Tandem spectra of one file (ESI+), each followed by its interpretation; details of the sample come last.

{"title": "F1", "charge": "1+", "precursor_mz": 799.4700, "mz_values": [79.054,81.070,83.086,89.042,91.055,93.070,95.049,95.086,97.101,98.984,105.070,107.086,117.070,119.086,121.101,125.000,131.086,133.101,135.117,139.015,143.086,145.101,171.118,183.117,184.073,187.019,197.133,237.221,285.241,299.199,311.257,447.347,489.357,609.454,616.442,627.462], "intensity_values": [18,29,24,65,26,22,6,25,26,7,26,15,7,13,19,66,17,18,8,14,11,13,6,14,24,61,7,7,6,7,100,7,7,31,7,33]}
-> Low-mass fragments fit 145.101 C11H13+, 143.086 C11H11+, 135.117 C10H15+, 133.101 C10H13+, 131.086 C10H11+, 121.101 C9H13+, 119.086 C9H11+, 117.070 C9H9+, 107.086 C8H11+, 105.070 C8H9+, 97.101 C7H13+, 95.086 C7H11+, 95.049 C6H7O+, 93.070 C7H9+, 91.055 C7H7+, 83.086 C6H11+, 81.070 C6H9+, 79.054 C6H7+. Commonly read as 91.055 (benzyl or tropylium), though other structures fit. RT 333 s.

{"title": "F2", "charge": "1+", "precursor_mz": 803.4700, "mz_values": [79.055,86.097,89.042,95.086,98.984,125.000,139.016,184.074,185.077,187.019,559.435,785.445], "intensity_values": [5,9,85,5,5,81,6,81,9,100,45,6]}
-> Low-mass fragments fit 86.097 C5H12N+, 79.055 C6H7+. RT 337 s.

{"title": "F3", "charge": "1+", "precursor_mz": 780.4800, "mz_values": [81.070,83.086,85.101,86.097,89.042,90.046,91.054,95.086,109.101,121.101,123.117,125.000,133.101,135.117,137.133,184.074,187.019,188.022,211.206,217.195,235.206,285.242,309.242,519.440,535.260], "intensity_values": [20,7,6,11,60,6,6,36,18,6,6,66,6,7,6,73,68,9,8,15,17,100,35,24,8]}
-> Low-mass fragments fit 137.133 C10H17+, 135.117 C10H15+, 133.101 C10H13+, 123.117 C9H15+, 121.101 C9H13+, 109.101 C8H13+, 95.086 C7H11+, 91.054 C7H7+, 86.097 C5H12N+, 85.101 C6H13+, 83.086 C6H11+, 81.070 C6H9+. RT 344 s.

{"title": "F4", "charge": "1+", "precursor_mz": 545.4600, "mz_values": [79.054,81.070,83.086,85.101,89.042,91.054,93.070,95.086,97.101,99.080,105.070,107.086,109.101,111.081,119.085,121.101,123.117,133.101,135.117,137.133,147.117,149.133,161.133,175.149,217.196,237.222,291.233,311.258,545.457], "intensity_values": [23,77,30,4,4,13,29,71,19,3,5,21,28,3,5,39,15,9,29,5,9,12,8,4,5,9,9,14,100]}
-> Ranked ion formulas (unconfirmed): C32H65O4S+ (score 0.31, explains 97%). Low-mass fragments fit 161.133 C12H17+, 149.133 C11H17+, 147.117 C11H15+, 137.133 C10H17+, 135.117 C10H15+, 133.101 C10H13+, 123.117 C9H15+, 121.101 C9H13+, 119.085 C9H11+, 109.101 C8H13+, 107.086 C8H11+, 105.070 C8H9+, 97.101 C7H13+, 95.086 C7H11+, 93.070 C7H9+, 91.054 C7H7+, 85.101 C6H13+, 83.086 C6H11+, 81.070 C6H9+, 79.054 C6H7+. Commonly read as 91.054 (benzyl or tropylium), though other structures fit. RT 345 s.

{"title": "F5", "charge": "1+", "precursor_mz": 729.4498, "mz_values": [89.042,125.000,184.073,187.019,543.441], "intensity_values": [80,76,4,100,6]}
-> Ion formula probably C42H66O8P+. This ion alone may not settle the call. Estimated probability 0.63. RT 347 s.
Peak formulas, by exact mass: m/z 543.441 C35H59O4+; m/z 125.000 C2H6O4P+

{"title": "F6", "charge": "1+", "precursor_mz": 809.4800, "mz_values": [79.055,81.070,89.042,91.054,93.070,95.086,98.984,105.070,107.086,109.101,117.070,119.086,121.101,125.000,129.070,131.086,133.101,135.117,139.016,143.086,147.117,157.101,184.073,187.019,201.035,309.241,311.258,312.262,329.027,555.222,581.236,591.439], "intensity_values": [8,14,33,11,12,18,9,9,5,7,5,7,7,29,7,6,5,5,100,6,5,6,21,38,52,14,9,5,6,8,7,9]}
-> Low-mass fragments fit 157.101 C12H13+, 143.086 C11H11+, 133.101 C10H13+, 131.086 C10H11+, 129.070 C10H9+, 121.101 C9H13+, 119.086 C9H11+, 109.101 C8H13+, 105.070 C8H9+, 95.086 C7H11+, 93.070 C7H9+, 91.054 C7H7+, 81.070 C6H9+, 79.055 C6H7+. RT 349 s.

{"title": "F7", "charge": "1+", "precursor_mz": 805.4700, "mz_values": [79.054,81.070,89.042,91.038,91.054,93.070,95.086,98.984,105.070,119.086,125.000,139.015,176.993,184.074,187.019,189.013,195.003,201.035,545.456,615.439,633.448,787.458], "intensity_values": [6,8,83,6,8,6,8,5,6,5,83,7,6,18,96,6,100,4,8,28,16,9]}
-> Low-mass fragments fit 105.070 C8H9+, 95.086 C7H11+, 93.070 C7H9+, 91.054 C7H7+, 81.070 C6H9+, 79.054 C6H7+. RT 350 s.

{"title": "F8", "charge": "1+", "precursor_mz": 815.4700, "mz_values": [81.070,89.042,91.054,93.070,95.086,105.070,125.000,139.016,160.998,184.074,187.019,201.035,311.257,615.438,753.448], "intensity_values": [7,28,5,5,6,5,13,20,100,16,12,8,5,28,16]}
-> Low-mass fragments fit 105.070 C8H9+, 95.086 C7H11+, 93.070 C7H9+, 91.054 C7H7+, 81.070 C6H9+. RT 350 s.

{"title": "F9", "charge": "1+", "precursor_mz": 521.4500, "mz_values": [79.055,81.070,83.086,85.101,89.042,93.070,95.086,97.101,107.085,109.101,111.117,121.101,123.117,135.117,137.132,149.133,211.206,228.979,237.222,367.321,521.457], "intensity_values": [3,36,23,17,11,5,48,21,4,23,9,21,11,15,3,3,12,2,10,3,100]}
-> Low-mass fragments fit 149.133 C11H17+, 135.117 C10H15+, 123.117 C9H15+, 121.101 C9H13+, 111.117 C8H15+, 109.101 C8H13+, 107.085 C8H11+, 97.101 C7H13+, 95.086 C7H11+, 93.070 C7H9+, 85.101 C6H13+, 83.086 C6H11+, 81.070 C6H9+, 79.055 C6H7+. RT 353 s.

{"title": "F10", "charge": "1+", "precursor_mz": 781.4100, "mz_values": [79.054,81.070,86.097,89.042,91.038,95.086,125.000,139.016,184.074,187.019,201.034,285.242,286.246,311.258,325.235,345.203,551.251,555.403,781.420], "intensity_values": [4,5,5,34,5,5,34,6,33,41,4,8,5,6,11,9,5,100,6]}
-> Low-mass fragments fit 86.097 C5H12N+, 81.070 C6H9+. RT 356 s.

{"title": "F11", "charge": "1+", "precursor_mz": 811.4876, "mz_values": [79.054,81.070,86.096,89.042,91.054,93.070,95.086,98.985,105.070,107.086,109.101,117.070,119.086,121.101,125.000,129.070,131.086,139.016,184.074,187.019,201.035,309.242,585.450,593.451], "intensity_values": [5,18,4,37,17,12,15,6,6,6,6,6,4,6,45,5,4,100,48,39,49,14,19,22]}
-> Low-mass fragments fit 129.070 C10H9+, 121.101 C9H13+, 117.070 C9H9+, 109.101 C8H13+, 107.086 C8H11+, 105.070 C8H9+, 95.086 C7H11+, 93.070 C7H9+, 91.054 C7H7+, 81.070 C6H9+, 79.054 C6H7+. Commonly read as 91.054 (benzyl or tropylium), though other structures fit. RT 359 s.

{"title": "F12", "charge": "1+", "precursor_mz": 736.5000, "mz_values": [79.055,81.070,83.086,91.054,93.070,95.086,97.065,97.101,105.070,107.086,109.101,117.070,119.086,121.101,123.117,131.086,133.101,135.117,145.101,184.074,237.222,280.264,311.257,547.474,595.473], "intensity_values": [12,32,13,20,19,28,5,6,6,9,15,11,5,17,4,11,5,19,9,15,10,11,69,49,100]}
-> Low-mass fragments fit 145.101 C11H13+, 135.117 C10H15+, 131.086 C10H11+, 121.101 C9H13+, 119.086 C9H11+, 117.070 C9H9+, 109.101 C8H13+, 105.070 C8H9+, 97.101 C7H13+, 95.086 C7H11+, 93.070 C7H9+, 91.054 C7H7+, 83.086 C6H11+, 81.070 C6H9+, 79.055 C6H7+. Commonly read as 91.054 (benzyl or tropylium), though other structures fit. RT 359 s.

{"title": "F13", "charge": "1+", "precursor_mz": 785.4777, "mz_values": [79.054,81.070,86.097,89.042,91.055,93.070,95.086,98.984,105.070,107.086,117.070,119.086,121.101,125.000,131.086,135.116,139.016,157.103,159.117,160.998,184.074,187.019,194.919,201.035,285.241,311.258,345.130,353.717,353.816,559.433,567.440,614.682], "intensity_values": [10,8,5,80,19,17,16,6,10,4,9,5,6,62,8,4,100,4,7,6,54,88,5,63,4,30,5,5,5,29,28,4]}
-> Low-mass fragments fit 159.117 C12H15+, 131.086 C10H11+, 121.101 C9H13+, 117.070 C9H9+, 105.070 C8H9+, 95.086 C7H11+, 93.070 C7H9+, 91.055 C7H7+, 86.097 C5H12N+, 81.070 C6H9+, 79.054 C6H7+. Commonly read as 91.055 (benzyl or tropylium), though other structures fit. RT 359 s.

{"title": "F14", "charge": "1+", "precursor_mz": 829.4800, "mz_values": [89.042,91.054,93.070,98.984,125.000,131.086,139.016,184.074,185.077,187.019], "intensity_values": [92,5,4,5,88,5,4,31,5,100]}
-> Low-mass fragments fit 131.086 C10H11+, 91.054 C7H7+. RT 360 s.

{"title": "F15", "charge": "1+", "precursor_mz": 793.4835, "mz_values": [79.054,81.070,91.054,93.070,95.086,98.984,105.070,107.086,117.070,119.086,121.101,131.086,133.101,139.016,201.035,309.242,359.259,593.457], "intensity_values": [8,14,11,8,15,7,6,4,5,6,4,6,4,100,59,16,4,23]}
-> Low-mass fragments fit 131.086 C10H11+, 119.086 C9H11+, 105.070 C8H9+, 95.086 C7H11+, 93.070 C7H9+, 91.054 C7H7+, 81.070 C6H9+, 79.054 C6H7+. RT 361 s.

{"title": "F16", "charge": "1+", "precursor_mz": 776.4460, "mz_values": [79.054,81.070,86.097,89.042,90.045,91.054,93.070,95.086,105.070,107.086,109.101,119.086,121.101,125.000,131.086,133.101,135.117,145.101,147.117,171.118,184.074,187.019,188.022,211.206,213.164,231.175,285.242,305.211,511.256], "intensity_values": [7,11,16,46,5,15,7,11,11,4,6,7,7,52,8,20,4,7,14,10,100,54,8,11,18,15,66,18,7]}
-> Low-mass fragments fit 147.117 C11H15+, 145.101 C11H13+, 133.101 C10H13+, 131.086 C10H11+, 121.101 C9H13+, 119.086 C9H11+, 109.101 C8H13+, 105.070 C8H9+, 95.086 C7H11+, 93.070 C7H9+, 91.054 C7H7+, 86.097 C5H12N+, 81.070 C6H9+, 79.054 C6H7+. Commonly read as 91.054 (benzyl or tropylium), though other structures fit. RT 363 s.

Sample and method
Instrument: Q-Exactive
Run type: blank
Study: Pseudonitzschia Metabolomes
Tags: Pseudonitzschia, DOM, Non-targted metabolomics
